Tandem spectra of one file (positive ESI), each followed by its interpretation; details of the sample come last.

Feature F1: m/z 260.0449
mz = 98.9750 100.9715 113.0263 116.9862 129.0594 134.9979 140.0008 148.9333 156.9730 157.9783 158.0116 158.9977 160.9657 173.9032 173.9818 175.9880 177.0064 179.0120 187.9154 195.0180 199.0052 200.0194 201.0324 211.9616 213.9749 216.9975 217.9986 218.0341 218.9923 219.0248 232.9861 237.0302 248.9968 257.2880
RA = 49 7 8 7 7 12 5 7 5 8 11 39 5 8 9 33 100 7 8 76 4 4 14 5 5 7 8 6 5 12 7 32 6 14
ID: Likely calcium adduct ion: CaC8H14NO6+. Confidence 0.95. Eluted at 14.6 min.

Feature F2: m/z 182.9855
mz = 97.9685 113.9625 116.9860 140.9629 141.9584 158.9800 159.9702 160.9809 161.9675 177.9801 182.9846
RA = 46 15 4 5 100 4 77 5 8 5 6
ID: Likely inorganic or metal-containing ion. Confidence 0.80. Eluted at 14.6 min.

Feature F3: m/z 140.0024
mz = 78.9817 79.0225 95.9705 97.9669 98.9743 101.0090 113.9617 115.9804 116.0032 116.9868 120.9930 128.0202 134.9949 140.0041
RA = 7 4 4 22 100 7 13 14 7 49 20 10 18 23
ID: Likely inorganic or metal-containing ion. Confidence 0.80. Eluted at 14.7 min.

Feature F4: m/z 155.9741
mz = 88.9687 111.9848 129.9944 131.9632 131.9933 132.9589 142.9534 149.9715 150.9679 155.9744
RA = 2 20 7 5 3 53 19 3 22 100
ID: Likely inorganic or metal-containing ion. Confidence 0.80. Eluted at 14.7 min.

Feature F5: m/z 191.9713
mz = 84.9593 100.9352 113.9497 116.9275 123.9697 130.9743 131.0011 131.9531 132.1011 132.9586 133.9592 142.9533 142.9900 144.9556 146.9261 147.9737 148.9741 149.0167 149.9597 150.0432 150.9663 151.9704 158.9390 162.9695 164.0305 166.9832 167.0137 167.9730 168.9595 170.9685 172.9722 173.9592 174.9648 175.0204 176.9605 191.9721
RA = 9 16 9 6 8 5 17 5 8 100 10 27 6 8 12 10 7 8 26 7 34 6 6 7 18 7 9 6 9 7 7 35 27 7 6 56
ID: Best ion formula, uncertain: C5H4Cl2N3O+. A better scan would help confirm this. Some main peaks are unassigned, so the spectrum may be mixed. Eluted at 14.7 min.

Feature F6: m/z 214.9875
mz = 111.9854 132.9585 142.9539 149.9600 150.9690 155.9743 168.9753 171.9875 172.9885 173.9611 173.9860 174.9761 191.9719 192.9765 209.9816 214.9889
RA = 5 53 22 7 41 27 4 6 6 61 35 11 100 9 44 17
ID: Likely inorganic or metal-containing ion. Confidence 0.80. Eluted at 14.8 min.

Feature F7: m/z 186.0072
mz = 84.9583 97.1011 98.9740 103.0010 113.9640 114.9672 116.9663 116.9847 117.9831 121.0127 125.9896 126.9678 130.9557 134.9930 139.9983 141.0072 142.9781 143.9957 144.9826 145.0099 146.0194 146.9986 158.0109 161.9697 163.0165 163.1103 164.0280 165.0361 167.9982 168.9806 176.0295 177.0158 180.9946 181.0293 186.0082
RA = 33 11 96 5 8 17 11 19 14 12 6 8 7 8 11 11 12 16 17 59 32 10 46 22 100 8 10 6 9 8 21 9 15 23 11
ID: Mass differences fit CO to 158.0109, C2H2O to 143.9957. No confident formula. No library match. Eluted at 14.9 min.

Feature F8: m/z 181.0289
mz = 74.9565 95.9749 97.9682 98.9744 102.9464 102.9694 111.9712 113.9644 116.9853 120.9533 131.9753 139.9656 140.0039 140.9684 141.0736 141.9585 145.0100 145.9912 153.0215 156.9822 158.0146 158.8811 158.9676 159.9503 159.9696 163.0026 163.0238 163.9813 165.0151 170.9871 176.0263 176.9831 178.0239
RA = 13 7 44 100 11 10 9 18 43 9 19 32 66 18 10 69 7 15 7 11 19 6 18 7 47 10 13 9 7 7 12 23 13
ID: Likely inorganic or metal-containing ion. A better scan would help confirm this. Confidence 0.78. Eluted at 14.9 min.

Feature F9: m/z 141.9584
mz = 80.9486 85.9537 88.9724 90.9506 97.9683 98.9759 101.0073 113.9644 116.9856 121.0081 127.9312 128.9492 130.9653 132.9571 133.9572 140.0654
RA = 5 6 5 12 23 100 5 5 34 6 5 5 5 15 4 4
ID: Likely inorganic or metal-containing ion. Confidence 0.80. Eluted at 14.9 min.

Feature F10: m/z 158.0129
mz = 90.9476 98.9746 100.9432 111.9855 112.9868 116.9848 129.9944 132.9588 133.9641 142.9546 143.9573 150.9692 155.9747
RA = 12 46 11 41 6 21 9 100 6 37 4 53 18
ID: Likely inorganic or metal-containing ion. Confidence 0.80. Eluted at 15.0 min.

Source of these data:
Organism or sample type: Mus musculus
Mass spectrometer: maXis
Health: autism spectrum disorder model
Data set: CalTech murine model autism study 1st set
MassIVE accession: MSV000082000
